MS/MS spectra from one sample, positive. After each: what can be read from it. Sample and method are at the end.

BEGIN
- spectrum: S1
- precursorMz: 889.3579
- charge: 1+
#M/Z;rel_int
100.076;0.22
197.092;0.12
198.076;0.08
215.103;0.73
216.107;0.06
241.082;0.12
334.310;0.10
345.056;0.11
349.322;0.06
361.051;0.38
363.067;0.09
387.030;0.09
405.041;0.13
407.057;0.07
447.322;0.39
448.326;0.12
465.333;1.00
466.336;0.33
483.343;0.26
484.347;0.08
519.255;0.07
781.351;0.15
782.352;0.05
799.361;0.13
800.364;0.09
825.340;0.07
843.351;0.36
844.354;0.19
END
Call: Precursor loses CH2O2 to 843.351. Low-mass fragments fit 100.076 C5H10NO+. Retention time: 7.1 min.

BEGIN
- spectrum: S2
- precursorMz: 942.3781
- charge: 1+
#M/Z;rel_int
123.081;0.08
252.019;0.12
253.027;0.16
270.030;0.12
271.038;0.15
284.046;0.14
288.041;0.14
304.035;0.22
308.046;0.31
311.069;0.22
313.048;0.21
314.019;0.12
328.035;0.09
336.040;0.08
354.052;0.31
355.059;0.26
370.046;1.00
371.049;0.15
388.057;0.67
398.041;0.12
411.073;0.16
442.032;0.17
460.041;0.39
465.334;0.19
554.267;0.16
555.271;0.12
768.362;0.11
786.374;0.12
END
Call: Low-mass fragments fit 123.081 C8H11O+. Retention time: 7.2 min.

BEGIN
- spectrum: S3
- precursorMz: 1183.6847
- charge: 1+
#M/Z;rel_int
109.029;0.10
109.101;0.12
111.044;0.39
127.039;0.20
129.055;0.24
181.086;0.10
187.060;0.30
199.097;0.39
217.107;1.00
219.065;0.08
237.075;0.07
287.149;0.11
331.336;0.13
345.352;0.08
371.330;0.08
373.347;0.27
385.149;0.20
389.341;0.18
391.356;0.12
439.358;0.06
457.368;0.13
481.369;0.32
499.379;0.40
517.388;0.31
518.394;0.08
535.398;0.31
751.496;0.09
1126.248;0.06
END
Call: C58H103O24+; most likely C58H102O24 as [M+H]+. No structure assigned. Retention time: 7.5 min.
Annotated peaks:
  m/z 109.029 C6H5O2+
  m/z 109.101 C8H13+
  m/z 111.044 C6H7O2+
  m/z 127.039 C6H7O3+
  m/z 129.055 C6H9O3+
  m/z 181.086 C10H13O3+
  m/z 187.060 C8H11O5+
  m/z 199.097 C10H15O4+
  m/z 217.107 C10H17O5+
  m/z 219.065 C12H11O4+
  m/z 237.075 C12H13O5+
  m/z 287.149 C14H23O6+
  m/z 331.336 C24H43+
  m/z 345.352 C25H45+
  m/z 371.330 C26H43O+
  m/z 373.347 C26H45O+
  m/z 385.149 C18H25O9+
  m/z 389.341 C26H45O2+
  m/z 439.358 C30H47O2+
  m/z 457.368 C30H49O3+
  m/z 481.369 C32H49O3+
  m/z 499.379 C32H51O4+
  m/z 517.388 C32H53O5+

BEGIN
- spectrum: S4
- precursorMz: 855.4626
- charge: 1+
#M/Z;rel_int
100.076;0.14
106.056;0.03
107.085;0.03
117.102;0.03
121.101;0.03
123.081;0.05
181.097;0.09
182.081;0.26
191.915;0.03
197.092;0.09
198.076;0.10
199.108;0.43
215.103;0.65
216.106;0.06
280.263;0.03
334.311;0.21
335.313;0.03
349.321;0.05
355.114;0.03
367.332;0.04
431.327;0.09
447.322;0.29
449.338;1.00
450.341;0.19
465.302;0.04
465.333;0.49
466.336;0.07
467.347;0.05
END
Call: Low-mass fragments fit 123.081 C8H11O+, 100.076 C5H10NO+. Retention time: 7.2 min.

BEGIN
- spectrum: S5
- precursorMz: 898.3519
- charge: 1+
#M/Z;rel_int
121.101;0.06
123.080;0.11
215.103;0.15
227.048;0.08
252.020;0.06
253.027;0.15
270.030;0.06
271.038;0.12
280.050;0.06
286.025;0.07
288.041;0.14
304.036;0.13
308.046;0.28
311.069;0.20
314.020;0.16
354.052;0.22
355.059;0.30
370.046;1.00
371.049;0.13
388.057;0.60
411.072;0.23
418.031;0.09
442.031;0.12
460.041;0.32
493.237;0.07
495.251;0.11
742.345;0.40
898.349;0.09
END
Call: Low-mass fragments fit 123.080 C8H11O+, 121.101 C9H13+. Retention time: 7.3 min.

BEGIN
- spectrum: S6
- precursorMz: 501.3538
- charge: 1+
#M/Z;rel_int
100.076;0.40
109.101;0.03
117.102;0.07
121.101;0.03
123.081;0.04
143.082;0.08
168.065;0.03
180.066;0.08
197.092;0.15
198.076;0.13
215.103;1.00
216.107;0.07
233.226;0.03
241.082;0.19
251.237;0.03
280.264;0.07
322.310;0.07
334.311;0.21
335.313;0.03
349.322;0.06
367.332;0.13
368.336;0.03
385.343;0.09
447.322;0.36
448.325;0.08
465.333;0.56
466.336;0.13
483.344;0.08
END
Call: C26H49N2O7+; most likely C26H48N2O7 as [M+H]+. No structure assigned. Retention time: 7.5 min.
Annotated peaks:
  m/z 100.076 C5H10NO+
  m/z 117.102 C5H13N2O+
  m/z 123.081 C8H11O+
  m/z 143.082 C6H11N2O2+
  m/z 180.066 C9H10NO3+
  m/z 197.092 C9H13N2O3+
  m/z 198.076 C9H12NO4+
  m/z 215.103 C9H15N2O4+
  m/z 241.082 C10H13N2O5+
  m/z 280.264 C18H34NO+
  m/z 322.310 C21H40NO+ (loss of C5H9NO6)
  m/z 334.311 C22H40NO+ (loss of C4H9NO6)
  m/z 349.322 C22H41N2O+ (loss of C4H8O6)
  m/z 367.332 C22H43N2O2+ (loss of C4H6O5)
  m/z 385.343 C22H45N2O3+ (loss of C4H4O4)
  m/z 447.322 C26H43N2O4+ (loss of 3 H2O)
  m/z 465.333 C26H45N2O5+ (loss of 2 H2O)
  m/z 483.344 C26H47N2O6+ (loss of H2O)

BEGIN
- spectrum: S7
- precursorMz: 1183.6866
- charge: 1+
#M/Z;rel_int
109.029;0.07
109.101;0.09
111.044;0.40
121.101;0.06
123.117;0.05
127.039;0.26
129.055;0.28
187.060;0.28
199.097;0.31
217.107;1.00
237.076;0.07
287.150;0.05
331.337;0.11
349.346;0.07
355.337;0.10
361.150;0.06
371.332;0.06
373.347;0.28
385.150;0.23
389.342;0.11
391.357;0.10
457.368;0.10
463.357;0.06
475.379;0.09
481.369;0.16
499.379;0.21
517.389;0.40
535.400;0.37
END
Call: [M+H]+ of C58H102O24; a weak lead is CCCCCCCCCCCC(=O)OC1C(OC2C(C)OC3OC4C(OC(CCCCC)CCCCCCCCCC(=O)OC3C2O)OC(C)C(O)C4O)OC(C)C(OC2OC(C)C(O)C(O)C2O)C1OC1OC(CO)C(O)C(O)C1O or something close to it. Retention time: 7.5 min.
Annotated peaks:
  m/z 109.029 C6H5O2+
  m/z 109.101 C8H13+
  m/z 111.044 C6H7O2+
  m/z 121.101 C9H13+
  m/z 123.117 C9H15+
  m/z 127.039 C6H7O3+
  m/z 129.055 C6H9O3+
  m/z 187.060 C8H11O5+
  m/z 199.097 C10H15O4+
  m/z 217.107 C10H17O5+
  m/z 237.076 C12H13O5+
  m/z 287.150 C14H23O6+
  m/z 331.337 C24H43+
  m/z 349.346 C24H45O+
  m/z 355.337 C26H43+
  m/z 361.150 C16H25O9+
  m/z 371.332 C26H43O+
  m/z 373.347 C26H45O+
  m/z 385.150 C18H25O9+
  m/z 389.342 C26H45O2+
  m/z 391.357 C26H47O2+
  m/z 457.368 C30H49O3+
  m/z 463.357 C32H47O2+
  m/z 475.379 C30H51O4+
  m/z 481.369 C32H49O3+
  m/z 499.379 C32H51O4+
  m/z 517.389 C32H53O5+

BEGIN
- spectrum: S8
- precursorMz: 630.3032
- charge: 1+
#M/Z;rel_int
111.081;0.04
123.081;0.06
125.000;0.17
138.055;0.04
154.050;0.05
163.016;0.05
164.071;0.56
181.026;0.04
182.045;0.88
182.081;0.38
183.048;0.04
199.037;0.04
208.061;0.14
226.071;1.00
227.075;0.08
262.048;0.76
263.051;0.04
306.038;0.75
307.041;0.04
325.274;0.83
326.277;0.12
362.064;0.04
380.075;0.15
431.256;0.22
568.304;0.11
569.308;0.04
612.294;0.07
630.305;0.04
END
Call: Tentative formulas, best first: C30H49NO11P+ 0.88. Under C30H49NO11P+: assigned ions: 612.294 C30H47NO10P+, 568.304 C29H47NO8P+, 431.256 C22H40O6P+, 380.075 C13H19NO10P+, 362.064 C13H17NO9P+, 325.274 C20H37O3+, 306.038 C10H13NO8P+, 262.048 C9H13NO6P+, 226.071 C10H12NO5+, 208.061 C10H10NO4+, 182.081 C9H12NO3+, 182.045 C8H8NO4+, 164.071 C9H10NO2+, 163.016 C5H8O4P+, 154.050 C7H8NO3+, 138.055 C7H8NO2+, 125.000 C2H6O4P+, 123.081 C8H11O+. Retention time: 7.5 min.

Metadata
Species: Chryseobacterium sp. YR485
Instrument: Q Exactive
Material: culture supernatant
Method: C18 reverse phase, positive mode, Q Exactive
Strain: Chryseobacterium sp. YR485
Medium: R2A
Extract: methanol-water (1:1)
Study: Populus trees 153 microbial isolates
